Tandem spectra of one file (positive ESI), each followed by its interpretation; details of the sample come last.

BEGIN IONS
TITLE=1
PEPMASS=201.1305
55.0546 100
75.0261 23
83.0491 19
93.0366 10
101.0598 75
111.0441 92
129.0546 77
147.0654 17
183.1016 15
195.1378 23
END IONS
Best ion formula, uncertain: C11H21OS+. This spectrum alone may not be enough to confirm it. Much of the strong signal is not assigned to this ion.

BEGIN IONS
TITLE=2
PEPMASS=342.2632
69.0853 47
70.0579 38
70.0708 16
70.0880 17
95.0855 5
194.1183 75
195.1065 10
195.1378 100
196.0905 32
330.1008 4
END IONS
Best ion formula, uncertain: C19H36NO4+. Much of the strong signal is not assigned to this ion.

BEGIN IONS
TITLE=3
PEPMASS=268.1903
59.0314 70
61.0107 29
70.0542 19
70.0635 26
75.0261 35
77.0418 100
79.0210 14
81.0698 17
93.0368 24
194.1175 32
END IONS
Likely formula C15H25NO3 ([M+H]+, ion C15H26NO3+). Much of the strong signal is not assigned to this ion.
